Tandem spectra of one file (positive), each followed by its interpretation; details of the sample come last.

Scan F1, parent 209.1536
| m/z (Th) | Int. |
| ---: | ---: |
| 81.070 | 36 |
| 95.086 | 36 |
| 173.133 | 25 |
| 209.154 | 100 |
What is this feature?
C13H21O2+; most likely C13H20O2 as [M+H]+. No structure assigned. Confidence 0.84.
Candidates for C13H20O2 [M+H]+, with the chance of each: Isobornyl acrylate, C=CC(=O)OC1CC2CCC1(C)C2(C)C: 6%; C=CC(=O)OCC1C2CCC(C2)C1(C)C: 4%; other: 90%
Peaks: 81.070: C6H9+; 95.086: C7H11+; 173.133: C13H17+; 209.154: C13H21O2+ precursor

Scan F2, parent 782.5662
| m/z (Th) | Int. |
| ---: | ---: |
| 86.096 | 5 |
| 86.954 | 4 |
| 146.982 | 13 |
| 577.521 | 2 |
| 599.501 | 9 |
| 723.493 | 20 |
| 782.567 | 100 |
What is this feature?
Best ion formula, uncertain: C42H82NNaO8P+. Class: Glycerophospholipids. Confidence 0.85.
Peaks: 86.096: C5H12N+; 146.982: C2H5NaO4P+; 577.521: C37H69O4+; 599.501: C37H68NaO4+; 723.493: C39H73NaO8P+; 782.567: C42H82NNaO8P+ precursor

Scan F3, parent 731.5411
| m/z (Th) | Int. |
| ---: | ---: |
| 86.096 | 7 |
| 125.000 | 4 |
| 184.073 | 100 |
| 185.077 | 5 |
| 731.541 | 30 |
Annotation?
Composition C40H77NO8P+; not identified further. Class: Glycerophospholipids. What was isolated is the M+1 isotope of that ion. Confidence 0.98.

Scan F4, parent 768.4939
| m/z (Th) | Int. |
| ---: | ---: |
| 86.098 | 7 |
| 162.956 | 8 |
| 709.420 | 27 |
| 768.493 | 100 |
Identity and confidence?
Best ion formula, uncertain: C40H76KNO8P+. Class: Glycerophospholipids. This ion alone may not settle the call. Confidence 0.87.
Peaks: 162.956: C2H5KO4P+; 709.420: C37H67KO8P+; 768.493: C40H76KNO8P+ precursor

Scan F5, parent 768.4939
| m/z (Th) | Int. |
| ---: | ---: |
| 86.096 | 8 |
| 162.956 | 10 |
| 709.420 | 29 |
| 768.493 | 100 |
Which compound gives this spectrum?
Best ion formula, uncertain: C40H76KNO8P+. Class: Glycerophospholipids. This ion alone may not settle the call. Confidence 0.88.
Peaks: 86.096: C5H12N+; 162.956: C2H5KO4P+; 709.420: C37H67KO8P+; 768.493: C40H76KNO8P+ precursor

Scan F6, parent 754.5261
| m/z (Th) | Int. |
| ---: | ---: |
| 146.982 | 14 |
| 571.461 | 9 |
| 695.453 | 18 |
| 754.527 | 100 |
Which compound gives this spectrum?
Best ion formula, uncertain: C40H76NNaO8P+. Class: Glycerophospholipids. What was isolated is the M+2 isotope of that ion. Confidence 0.86.

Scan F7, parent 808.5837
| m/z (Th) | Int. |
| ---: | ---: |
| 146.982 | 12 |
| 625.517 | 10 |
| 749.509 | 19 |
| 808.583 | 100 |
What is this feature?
Best ion formula, uncertain: C44H84NNaO8P+. Class: Glycerophospholipids. Confidence 0.78.
Peaks: 146.982: C2H5NaO4P+; 749.509: C41H75NaO8P+; 808.583: C44H84NNaO8P+ precursor

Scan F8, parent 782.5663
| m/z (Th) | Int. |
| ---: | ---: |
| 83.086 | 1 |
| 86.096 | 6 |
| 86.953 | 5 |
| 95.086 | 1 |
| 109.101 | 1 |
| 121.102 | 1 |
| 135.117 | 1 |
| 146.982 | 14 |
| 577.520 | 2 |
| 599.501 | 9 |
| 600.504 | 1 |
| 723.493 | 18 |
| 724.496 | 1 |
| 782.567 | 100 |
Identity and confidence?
Best ion formula, uncertain: C42H82NNaO8P+. Class: Glycerophospholipids. Confidence 0.85.
Peaks: 83.086: C6H11+; 86.096: C5H12N+; 95.086: C7H11+; 109.101: C8H13+; 146.982: C2H5NaO4P+; 577.520: C37H69O4+; 599.501: C37H68NaO4+; 723.493: C39H73NaO8P+; 782.567: C42H82NNaO8P+ precursor
